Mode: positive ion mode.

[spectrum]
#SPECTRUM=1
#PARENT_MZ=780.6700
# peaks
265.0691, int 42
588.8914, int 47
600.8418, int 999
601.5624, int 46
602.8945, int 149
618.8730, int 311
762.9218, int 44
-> Composition C47H90NO7+; not identified further. This scan alone may not settle the call. Some main peaks are unassigned, so the spectrum may be mixed. Observed at 63.1 min.

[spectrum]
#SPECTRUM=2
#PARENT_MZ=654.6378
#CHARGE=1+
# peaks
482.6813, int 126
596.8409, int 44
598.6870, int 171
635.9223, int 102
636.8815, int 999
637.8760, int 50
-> Tentative composition C41H84NO4+. This scan alone may not settle the call. Some main peaks are unassigned, so the spectrum may be mixed. Observed at 63.1 min.

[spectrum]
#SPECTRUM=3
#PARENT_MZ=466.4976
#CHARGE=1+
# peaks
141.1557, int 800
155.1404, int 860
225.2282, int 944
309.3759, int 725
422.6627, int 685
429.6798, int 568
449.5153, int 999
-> Composition C31H64NO+; not identified further. This scan alone may not settle the call. Observed at 63.1 min.

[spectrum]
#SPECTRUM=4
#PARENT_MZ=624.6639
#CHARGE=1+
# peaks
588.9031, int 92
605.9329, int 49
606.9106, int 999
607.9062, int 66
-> Reads as inorganic or metal-containing ion. (p = 0.80). Observed at 63.2 min.

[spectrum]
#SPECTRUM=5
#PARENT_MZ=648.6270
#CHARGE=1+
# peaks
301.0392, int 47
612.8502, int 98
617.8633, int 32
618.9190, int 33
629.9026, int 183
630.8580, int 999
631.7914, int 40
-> Composition C42H82NO3+; not identified further. This scan alone may not settle the call. Observed at 63.2 min.

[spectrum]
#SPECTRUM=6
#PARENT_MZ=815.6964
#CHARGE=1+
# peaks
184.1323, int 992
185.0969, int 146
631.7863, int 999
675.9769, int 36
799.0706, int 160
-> Tentative composition C47H96N2O6P+. This scan alone may not settle the call. Some main peaks are unassigned, so the spectrum may be mixed. Observed at 63.2 min.

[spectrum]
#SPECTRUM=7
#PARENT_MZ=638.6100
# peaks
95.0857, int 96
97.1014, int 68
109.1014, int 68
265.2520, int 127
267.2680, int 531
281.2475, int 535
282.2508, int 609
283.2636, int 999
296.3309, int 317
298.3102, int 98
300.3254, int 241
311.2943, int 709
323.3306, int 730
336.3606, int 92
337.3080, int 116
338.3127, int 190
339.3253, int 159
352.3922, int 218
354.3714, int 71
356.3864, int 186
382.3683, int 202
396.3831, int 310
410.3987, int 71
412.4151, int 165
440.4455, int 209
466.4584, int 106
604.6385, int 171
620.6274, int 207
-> Low-mass fragments fit 109.1014 C8H13+, 97.1014 C7H13+, 95.0857 C7H11+. Tentative formulas, best first: C40H80NO4+, score 0.43. Observed at 63.2 min.

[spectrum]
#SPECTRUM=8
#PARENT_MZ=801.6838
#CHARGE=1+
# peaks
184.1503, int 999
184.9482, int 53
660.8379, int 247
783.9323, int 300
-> Tentative composition C46H94N2O6P+. This scan alone may not settle the call. Some main peaks are unassigned, so the spectrum may be mixed. Observed at 63.3 min.

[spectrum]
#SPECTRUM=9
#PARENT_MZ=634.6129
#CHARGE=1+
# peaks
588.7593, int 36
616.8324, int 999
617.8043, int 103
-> Composition C41H80NO3+; not identified further. This scan alone may not settle the call. Observed at 63.3 min.

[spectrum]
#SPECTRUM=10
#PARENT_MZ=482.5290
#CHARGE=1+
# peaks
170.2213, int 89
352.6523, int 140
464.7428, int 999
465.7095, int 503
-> Composition C32H68NO+; not identified further. This scan alone may not settle the call. Observed at 63.4 min.

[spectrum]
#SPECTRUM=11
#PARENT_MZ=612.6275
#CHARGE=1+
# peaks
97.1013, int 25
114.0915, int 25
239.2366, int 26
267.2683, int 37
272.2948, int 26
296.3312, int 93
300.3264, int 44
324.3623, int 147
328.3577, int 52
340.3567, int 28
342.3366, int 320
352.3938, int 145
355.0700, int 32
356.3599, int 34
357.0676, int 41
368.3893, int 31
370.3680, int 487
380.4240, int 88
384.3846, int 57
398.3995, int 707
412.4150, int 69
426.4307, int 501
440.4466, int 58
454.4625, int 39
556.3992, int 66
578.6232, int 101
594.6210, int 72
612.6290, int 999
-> Tentative composition C39H82NO3+. (p = 0.56). Observed at 63.4 min.
Assigned peaks: 612.6290 C39H82NO3+ precursor; 594.6210 C39H80NO2+; 454.4625 C29H60NO2+; 440.4466 C28H58NO2+; 426.4307 C27H56NO2+; 412.4150 C26H54NO2+; 398.3995 C25H52NO2+; 384.3846 C24H50NO2+; 380.4240 C26H54N+; 370.3680 C23H48NO2+; 368.3893 C24H50NO+; 352.3938 C24H50N+; 342.3366 C21H44NO2+; 328.3577 C21H46NO+; 324.3623 C22H46N+; 300.3264 C19H42NO+; 296.3312 C20H42N+; 267.2683 C18H35O+

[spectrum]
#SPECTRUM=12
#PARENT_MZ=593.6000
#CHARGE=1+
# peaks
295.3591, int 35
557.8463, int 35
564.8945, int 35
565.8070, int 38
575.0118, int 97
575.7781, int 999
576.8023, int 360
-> Composition C38H77N2O2+; not identified further. This scan alone may not settle the call. Observed at 63.4 min.

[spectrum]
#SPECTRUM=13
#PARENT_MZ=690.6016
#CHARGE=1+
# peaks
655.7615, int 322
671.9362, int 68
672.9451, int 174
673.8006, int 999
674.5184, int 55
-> Composition C43H80NO5+; not identified further. This scan alone may not settle the call. Some main peaks are unassigned, so the spectrum may be mixed. Observed at 63.5 min.

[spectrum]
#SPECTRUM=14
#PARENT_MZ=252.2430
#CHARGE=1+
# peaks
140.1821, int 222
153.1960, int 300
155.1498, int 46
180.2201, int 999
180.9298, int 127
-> Composition C15H30N3+; not identified further. This scan alone may not settle the call. Some main peaks are unassigned, so the spectrum may be mixed. Observed at 63.5 min.

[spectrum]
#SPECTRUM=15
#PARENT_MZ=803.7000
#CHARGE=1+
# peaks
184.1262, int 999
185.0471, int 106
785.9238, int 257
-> Likely formula C46H95N2O6P ([M+H]+, ion C46H96N2O6P+). This scan alone may not settle the call. (p = 0.76). Observed at 63.6 min.

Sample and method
Source: Homo sapiens
Mass spectrometer: LTQ Orbitrap Velos
Study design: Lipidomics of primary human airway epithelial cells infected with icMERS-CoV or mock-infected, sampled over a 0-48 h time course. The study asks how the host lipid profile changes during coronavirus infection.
Material: primary human airway epithelial cells
Method: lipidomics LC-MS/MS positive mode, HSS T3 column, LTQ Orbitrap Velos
Time: 12 h
Treatment: mock infection
Data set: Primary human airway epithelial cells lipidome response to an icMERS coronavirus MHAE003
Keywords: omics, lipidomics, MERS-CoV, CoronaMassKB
